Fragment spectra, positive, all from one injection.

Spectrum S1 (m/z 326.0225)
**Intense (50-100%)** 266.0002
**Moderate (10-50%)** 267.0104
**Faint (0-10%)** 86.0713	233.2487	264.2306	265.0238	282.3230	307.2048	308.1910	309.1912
Likely inorganic or metal-containing ion. A better scan would help confirm this. RT = 5134 s

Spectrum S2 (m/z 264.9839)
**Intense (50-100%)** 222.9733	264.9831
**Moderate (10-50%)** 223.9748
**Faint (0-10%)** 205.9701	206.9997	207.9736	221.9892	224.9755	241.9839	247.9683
Likely inorganic or metal-containing ion. RT = 5157 s

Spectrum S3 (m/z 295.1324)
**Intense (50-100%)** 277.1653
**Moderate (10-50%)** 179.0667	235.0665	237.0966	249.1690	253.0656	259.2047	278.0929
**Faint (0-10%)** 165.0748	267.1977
Ion formula probably C19H19O3+. A better scan would help confirm this. Some main peaks are unassigned, so the spectrum may be mixed. RT = 5162 s

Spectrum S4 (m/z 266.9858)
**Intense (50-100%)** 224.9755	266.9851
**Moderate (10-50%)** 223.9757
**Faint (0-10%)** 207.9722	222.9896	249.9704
Likely inorganic or metal-containing ion. RT = 5164 s

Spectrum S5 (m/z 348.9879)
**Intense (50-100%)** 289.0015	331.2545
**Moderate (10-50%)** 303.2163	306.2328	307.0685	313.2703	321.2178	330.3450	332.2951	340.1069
Likely inorganic or metal-containing ion. A better scan would help confirm this. RT = 5180 s

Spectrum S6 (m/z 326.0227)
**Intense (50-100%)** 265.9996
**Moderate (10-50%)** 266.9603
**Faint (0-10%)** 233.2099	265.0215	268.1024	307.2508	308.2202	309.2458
Likely inorganic or metal-containing ion. A better scan would help confirm this. RT = 5196 s

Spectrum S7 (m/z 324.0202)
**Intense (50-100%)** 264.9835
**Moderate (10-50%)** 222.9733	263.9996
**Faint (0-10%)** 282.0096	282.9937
Losses from the precursor: C2H4O2 to 263.9996. Tentative formulas, best first: C9H10NO12+ (score 0.71, explains 100%); C10H14NO7S2+ (score 0.15, explains 100%). The first would be C9H9NO12 as [M+H]+. If C9H10NO12+: peaks explained: 264.9835 C7H5O11+, 263.9996 C7H6NO10+, 222.9733 C5H3O10+. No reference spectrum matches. RT = 5212 s

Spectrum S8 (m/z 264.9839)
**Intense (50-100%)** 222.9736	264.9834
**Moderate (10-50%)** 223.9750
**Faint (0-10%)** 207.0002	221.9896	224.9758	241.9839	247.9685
Likely inorganic or metal-containing ion. RT = 5219 s

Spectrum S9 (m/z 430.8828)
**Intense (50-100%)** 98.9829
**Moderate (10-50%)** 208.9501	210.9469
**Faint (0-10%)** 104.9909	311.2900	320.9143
Likely inorganic or metal-containing ion. RT = 5221 s

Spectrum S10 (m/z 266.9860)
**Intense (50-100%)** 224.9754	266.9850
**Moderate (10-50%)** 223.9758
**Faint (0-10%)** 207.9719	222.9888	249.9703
Likely inorganic or metal-containing ion. RT = 5226 s

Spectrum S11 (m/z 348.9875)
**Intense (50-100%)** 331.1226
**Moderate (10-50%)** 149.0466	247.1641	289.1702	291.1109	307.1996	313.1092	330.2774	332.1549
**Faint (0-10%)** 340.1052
Likely inorganic or metal-containing ion. A better scan would help confirm this. RT = 5242 s

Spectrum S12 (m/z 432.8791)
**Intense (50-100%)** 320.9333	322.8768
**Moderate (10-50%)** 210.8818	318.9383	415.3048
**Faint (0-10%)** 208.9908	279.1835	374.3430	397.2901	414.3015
Likely inorganic or metal-containing ion. A better scan would help confirm this. RT = 5243 s

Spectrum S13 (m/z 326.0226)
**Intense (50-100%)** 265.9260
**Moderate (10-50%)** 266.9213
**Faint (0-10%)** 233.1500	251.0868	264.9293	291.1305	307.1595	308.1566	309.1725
Likely inorganic or metal-containing ion. RT = 5258 s

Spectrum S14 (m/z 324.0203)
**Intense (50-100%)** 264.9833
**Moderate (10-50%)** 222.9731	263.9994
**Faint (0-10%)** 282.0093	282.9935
Losses from the precursor: C2H4O2 to 263.9994. Tentative formulas, best first: C9H10NO12+ (score 0.64, explains 100%); C10H14NO7S2+ (score 0.23, explains 100%). The first would be C9H9NO12 as [M+H]+. If C9H10NO12+: main product ions: 264.9833 C7H5O11+, 263.9994 C7H6NO10+, 222.9731 C5H3O10+. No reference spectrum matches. RT = 5273 s

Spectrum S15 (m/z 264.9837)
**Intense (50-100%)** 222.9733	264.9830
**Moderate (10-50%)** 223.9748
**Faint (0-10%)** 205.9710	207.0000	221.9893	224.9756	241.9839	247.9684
Likely inorganic or metal-containing ion. RT = 5281 s

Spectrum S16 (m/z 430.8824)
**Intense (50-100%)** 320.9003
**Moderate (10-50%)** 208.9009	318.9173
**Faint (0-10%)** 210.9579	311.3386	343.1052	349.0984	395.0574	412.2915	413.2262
Likely inorganic or metal-containing ion. A better scan would help confirm this. RT = 5285 s

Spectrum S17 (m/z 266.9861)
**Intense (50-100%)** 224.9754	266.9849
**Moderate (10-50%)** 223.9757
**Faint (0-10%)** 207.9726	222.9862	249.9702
Likely inorganic or metal-containing ion. RT = 5288 s

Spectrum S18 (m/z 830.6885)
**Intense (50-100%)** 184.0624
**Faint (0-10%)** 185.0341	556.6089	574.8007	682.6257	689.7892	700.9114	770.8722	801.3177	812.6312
Ion formula probably C51H92NO7+. A better scan would help confirm this. Some main peaks are unassigned, so the spectrum may be mixed. RT = 5290 s

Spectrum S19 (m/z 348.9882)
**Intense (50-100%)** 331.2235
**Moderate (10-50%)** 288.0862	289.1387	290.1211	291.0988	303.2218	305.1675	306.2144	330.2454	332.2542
Likely inorganic or metal-containing ion. A better scan would help confirm this. RT = 5304 s

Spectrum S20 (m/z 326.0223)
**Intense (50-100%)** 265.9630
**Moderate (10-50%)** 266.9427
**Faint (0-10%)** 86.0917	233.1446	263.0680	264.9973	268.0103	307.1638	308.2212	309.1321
Likely inorganic or metal-containing ion. A better scan would help confirm this. RT = 5320 s

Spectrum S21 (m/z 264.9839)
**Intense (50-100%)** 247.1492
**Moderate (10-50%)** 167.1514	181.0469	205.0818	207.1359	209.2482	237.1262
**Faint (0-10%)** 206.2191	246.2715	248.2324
Likely inorganic or metal-containing ion. A better scan would help confirm this. RT = 5344 s

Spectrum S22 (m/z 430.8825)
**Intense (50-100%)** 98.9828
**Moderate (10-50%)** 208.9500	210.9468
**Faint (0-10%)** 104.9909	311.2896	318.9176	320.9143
Likely inorganic or metal-containing ion. RT = 5345 s

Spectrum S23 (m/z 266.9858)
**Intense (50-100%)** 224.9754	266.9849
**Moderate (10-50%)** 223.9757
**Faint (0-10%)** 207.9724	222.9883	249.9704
Likely inorganic or metal-containing ion. RT = 5350 s

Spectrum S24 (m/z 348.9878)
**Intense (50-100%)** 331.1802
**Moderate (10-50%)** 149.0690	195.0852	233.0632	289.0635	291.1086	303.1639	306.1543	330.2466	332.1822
Likely inorganic or metal-containing ion. A better scan would help confirm this. RT = 5366 s

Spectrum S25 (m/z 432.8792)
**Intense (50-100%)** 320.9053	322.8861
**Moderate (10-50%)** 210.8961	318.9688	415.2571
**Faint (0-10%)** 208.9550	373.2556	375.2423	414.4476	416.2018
Likely inorganic or metal-containing ion. A better scan would help confirm this. RT = 5367 s

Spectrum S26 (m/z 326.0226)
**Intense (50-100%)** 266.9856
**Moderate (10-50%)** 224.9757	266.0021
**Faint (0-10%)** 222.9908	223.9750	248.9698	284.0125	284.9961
Likely inorganic or metal-containing ion. RT = 5382 s

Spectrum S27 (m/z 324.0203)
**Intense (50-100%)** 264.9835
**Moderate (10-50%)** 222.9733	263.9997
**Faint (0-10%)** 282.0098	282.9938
Losses from the precursor: C2H4O2 to 263.9997. Tentative formulas, best first: C10H14NO7S2+ (score 0.18, explains 100%). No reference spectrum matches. RT = 5397 s

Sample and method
Organism or sample type: Homo sapiens
MS platform: LTQ Orbitrap Velos
Preparation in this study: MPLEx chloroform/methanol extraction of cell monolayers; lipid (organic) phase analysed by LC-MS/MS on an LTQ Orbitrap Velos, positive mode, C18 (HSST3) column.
Run details: strain: Calu-3; method: lipidomics LC-MS/MS, positive mode, C18 column, LTQ Orbitrap Velos; treatment: pandemic H1N1 influenza virus (Cal04); time: 48 h; extract: MPLEx chloroform/methanol, organic phase (lipids); material: cultured lung cells, lipid extract
Dataset: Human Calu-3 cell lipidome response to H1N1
